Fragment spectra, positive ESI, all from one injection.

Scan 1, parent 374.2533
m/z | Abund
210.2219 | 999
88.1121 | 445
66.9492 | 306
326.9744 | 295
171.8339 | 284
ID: Best ion formula, uncertain: C19H36NO6+. This ion alone may not settle the call. (p = 0.52) The spectrum may be mixed. Elutes at 1.0 min. CE 30.
Peaks: 210.2219 C14H28N+; 88.1121 C5H14N+

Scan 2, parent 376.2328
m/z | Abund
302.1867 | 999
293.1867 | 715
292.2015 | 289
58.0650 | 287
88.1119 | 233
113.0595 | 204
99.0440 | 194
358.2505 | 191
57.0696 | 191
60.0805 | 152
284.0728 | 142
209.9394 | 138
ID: Best ion formula, uncertain: C18H34NO7+. This ion alone may not settle the call. The spectrum may be mixed. Elutes at 1.0 min. CE 30.

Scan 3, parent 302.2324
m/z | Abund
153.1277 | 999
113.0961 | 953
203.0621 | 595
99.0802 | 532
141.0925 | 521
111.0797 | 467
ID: Best ion formula, uncertain: C16H32NO4+. A better scan would help confirm this. (p = 0.77) The spectrum may be mixed. Elutes at 1.0 min. CE 30.
Peaks: 153.1277 C10H17O+; 113.0961 C7H13O+; 111.0797 C7H11O+; 99.0802 C6H11O+

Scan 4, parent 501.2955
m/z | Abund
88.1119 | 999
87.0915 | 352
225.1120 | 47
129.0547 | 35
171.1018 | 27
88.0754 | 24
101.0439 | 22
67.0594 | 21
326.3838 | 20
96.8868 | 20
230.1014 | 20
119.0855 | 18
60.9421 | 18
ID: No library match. Candidate ion formulas, none certain: C28H41N2O6+, score 0.82. Assuming C28H41N2O6+: fragment formulas: 225.1120 C12H17O4+, 88.1119 C5H14N+, 87.0915 C4H11N2+. Elutes at 1.0 min. CE 30.

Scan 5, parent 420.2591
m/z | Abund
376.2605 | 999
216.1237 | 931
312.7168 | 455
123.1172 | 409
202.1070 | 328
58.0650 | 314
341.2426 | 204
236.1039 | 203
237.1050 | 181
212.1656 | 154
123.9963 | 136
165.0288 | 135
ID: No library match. No formula scored well. Low-mass fragments fit 165.0288 C7H5N2O3+, 58.0650 C3H8N+. Elutes at 1.0 min. CE 30.

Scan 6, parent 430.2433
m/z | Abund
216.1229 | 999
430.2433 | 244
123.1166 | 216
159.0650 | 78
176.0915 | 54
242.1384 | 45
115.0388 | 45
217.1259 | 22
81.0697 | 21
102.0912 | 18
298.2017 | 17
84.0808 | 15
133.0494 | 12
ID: [M+H]+ of C21H35NO8, probably COC(=O)CCC(=O)OCCN1C(C)(C)CC(OC(=O)CCC(=O)OC)CC1(C)C. Likely class: Carboxylic acids and derivatives. (p = 0.78). Elutes at 1.0 min. CE 30.
Peaks: 430.2433 C21H36NO8+ (precursor); 242.1384 C12H20NO4+; 216.1229 C10H18NO4+; 176.0915 C7H14NO4+; 159.0650 C7H11O4+ (piece *CCOC(=O)CCC(=O)OC); 123.1166 C9H15+; 115.0388 C5H7O3+ (piece *C(=O)CCC(=O)OC)
Candidates for C21H35NO8 [M+H]+, with the chance of each: COC(=O)CCC(=O)OCCN1C(C)(C)CC(OC(=O)CCC(=O)OC)CC1(C)C: 78%; something else: 22%

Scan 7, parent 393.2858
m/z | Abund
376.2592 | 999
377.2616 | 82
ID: Best ion formula, uncertain: C21H37N4O3+. (p = 0.60). Elutes at 1.0 min. CE 30.
Peaks: 376.2592 C21H34N3O3+
Candidates for C21H33N3O3 [M+NH4]+, with the chance of each: CC(C)(C)C(=O)Nc1cc(NC(=O)C(C)(C)C)cc(NC(=O)C(C)(C)C)c1: 46%; something else: 54%

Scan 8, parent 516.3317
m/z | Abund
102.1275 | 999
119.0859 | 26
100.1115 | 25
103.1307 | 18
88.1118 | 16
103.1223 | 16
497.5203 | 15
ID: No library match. Candidate ion formulas, none certain: C30H46NO6+, score 0.82. Low-mass fragments fit 102.1275 C6H16N+. Elutes at 1.0 min. CE 30.

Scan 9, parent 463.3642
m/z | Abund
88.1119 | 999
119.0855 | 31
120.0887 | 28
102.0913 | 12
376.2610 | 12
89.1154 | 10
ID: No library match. Candidate ion formulas, none certain: C26H47N4O3+, score 0.83. The first would be C26H46N4O3 as [M+H]+. Low-mass fragments fit 88.1119 C5H14N+. Elutes at 1.0 min. CE 30.

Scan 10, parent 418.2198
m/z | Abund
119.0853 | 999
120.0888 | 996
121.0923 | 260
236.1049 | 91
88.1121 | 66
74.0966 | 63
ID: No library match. No formula scored well. Low-mass fragments fit 119.0853 C9H11+, 88.1121 C5H14N+, 74.0966 C4H12N+. Elutes at 1.0 min. CE 30.

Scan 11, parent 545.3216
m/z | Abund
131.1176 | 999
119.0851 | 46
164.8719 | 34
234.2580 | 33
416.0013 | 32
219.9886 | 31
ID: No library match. Candidate ion formulas, none certain: C30H45N2O7+, score 0.34. Low-mass fragments fit 131.1176 C6H15N2O+. Elutes at 1.0 min. CE 30.

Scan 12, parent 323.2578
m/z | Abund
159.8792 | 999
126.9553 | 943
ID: The ion is C20H35O3+. A better scan would help confirm this. The spectrum may be mixed. Elutes at 1.0 min. CE 30.

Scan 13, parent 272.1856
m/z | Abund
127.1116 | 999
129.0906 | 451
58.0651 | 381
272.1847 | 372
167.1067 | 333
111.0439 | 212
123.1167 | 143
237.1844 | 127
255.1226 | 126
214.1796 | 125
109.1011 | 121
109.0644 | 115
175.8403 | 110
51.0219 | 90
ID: Best ion formula, uncertain: C14H26NO4+. (p = 0.89) The spectrum may be mixed. Elutes at 1.0 min. CE 30.
Peaks: 272.1847 C14H26NO4+ (precursor); 214.1796 C12H24NO2+; 167.1067 C10H15O2+; 129.0906 C7H13O2+; 127.1116 C8H15O+; 123.1167 C9H15+; 111.0439 C6H7O2+; 109.1011 C8H13+; 109.0644 C7H9O+; 51.0219 C4H3+

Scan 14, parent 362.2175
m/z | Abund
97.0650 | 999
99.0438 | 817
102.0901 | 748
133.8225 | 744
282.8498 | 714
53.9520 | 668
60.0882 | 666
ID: The ion is C17H32NO7+. A better scan would help confirm this. Elutes at 1.0 min. CE 30.

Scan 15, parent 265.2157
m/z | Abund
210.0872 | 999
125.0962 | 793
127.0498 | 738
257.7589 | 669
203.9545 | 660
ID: Best ion formula, uncertain: C17H29O2+. A better scan would help confirm this. Much of the strong signal is not assigned to this ion. The spectrum may be mixed. Elutes at 1.0 min. CE 30.

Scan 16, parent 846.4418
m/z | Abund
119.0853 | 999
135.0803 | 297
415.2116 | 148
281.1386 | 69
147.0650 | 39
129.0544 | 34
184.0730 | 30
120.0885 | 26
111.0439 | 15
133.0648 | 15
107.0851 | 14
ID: Best ion formula, uncertain: C48H64NO12+. This ion alone may not settle the call. (p = 0.70). Elutes at 1.0 min. CE 30.
Peaks: 415.2116 C24H31O6+; 281.1386 C15H21O5+; 135.0803 C9H11O+; 119.0853 C9H11+

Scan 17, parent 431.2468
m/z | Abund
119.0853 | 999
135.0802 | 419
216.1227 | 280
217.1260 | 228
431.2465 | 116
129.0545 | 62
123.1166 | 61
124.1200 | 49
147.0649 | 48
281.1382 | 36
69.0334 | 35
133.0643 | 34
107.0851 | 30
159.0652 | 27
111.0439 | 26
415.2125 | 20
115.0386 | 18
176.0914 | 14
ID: [M+H]+ of C21H35NO8, probably COC(=O)CCC(=O)OCCN1C(C)(C)CC(OC(=O)CCC(=O)OC)CC1(C)C. The selected precursor is its M+1 isotope peak. (p = 0.73). Elutes at 1.0 min. CE 30.

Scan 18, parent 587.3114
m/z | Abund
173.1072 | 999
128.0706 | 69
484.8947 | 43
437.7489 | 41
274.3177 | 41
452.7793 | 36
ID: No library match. Candidate ion formulas, none certain: C35H43N2O6+, score 0.39. Low-mass fragments fit 173.1072 C11H13N2+, 128.0706 C6H10NO2+. Elutes at 1.0 min. CE 30.

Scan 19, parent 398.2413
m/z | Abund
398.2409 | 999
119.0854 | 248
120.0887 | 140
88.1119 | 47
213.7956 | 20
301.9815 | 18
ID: Best ion formula, uncertain: C21H33N3NaO3+. This ion alone may not settle the call. (p = 0.85). Elutes at 1.0 min. CE 30.
Peaks: 398.2409 C21H33N3NaO3+ (precursor); 119.0854 C9H11+; 88.1119 C5H14N+

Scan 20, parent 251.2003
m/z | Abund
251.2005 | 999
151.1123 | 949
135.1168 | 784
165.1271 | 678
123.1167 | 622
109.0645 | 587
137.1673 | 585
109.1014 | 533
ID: Best ion formula, uncertain: C16H27O2+. (p = 0.88). Elutes at 1.0 min. CE 30.
Peaks: 251.2005 C16H27O2+ (precursor); 165.1271 C11H17O+; 151.1123 C10H15O+; 135.1168 C10H15+; 123.1167 C9H15+; 109.1014 C8H13+; 109.0645 C7H9O+
Candidates for C16H26O2 [M+H]+, with the chance of each: 11-hydroxy-4,8,12-trimethyltrideca-3,7,12-trien-2-one, C=C(C)C(O)CCC(C)=CCCC(C)=CC(C)=O: 10%; CC1C(C)C2OC1C1C(C3CCCC3)OCC21C: 4%; something else: 86%

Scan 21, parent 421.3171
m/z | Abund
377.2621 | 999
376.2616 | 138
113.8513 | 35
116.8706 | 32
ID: Best ion formula, uncertain: C23H41N4O3+. A better scan would help confirm this. Much of the strong signal is not assigned to this ion. Elutes at 1.0 min. CE 30.

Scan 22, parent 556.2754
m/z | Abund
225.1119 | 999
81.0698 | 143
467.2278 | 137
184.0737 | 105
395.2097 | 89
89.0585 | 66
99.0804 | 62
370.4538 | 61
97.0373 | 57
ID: C27H42NO11+; most likely C27H38O11 as [M+NH4]+. No structure assigned. Likely class: Carboxylic acids and derivatives. (p = 0.84). Elutes at 1.0 min. CE 30.
Peaks: 467.2278 C24H35O9+; 225.1119 C12H17O4+; 99.0804 C6H11O+; 81.0698 C6H9+
Candidates for C27H38O11 [M+NH4]+, with the chance of each: C=CC(=O)OCC(CC)(COCCC(=O)OCC(CC)(COC(=O)C=C)COC(=O)C=C)COC(=O)C=C: 46%; C=CC(=O)OCCC(=O)OCC(CC)(COCC(CC)(COC(=O)C=C)COC(=O)C=C)COC(=O)C=C (in silico): 4%; something else: 50%

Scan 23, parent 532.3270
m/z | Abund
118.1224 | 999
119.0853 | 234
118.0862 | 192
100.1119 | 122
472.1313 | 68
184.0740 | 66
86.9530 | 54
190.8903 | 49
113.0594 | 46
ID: Best ion formula, uncertain: C30H46NO7+. This ion alone may not settle the call. (p = 0.70) The spectrum may be mixed. Elutes at 1.0 min. CE 30.
Peaks: 119.0853 C9H11+; 118.1224 C6H16NO+; 118.0862 C5H12NO2+; 113.0594 C6H9O2+; 100.1119 C6H14N+

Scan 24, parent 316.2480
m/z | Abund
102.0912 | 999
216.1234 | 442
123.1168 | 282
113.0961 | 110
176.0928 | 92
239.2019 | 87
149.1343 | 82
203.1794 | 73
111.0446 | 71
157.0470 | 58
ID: Best ion formula, uncertain: C17H34NO4+. (p = 0.87) The spectrum may be mixed. Elutes at 1.0 min. CE 30.
Peaks: 216.1234 C10H18NO4+; 203.1794 C15H23+; 123.1168 C9H15+; 113.0961 C7H13O+; 111.0446 C6H7O2+; 102.0912 C5H12NO+

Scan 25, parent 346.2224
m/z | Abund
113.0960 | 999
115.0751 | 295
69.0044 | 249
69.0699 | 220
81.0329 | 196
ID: Best ion formula, uncertain: C17H32NO6+. A better scan would help confirm this. (p = 0.78). Elutes at 1.0 min. CE 30.
Peaks: 115.0751 C6H11O2+; 113.0960 C7H13O+; 81.0329 C5H5O+; 69.0699 C5H9+

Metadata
Organism: Caenorhabditis elegans
MS platform: Thermo Orbitrap ID-X Tribrid
Method: positive mode lipidomics, C18
Genotype: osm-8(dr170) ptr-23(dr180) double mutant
Medium: NGM plates with OP50, 51 mM NaCl
Time: day 1 adult
Material: whole worms (day 1 adults)
This injection: sample source: C.Elegans tissue
Title: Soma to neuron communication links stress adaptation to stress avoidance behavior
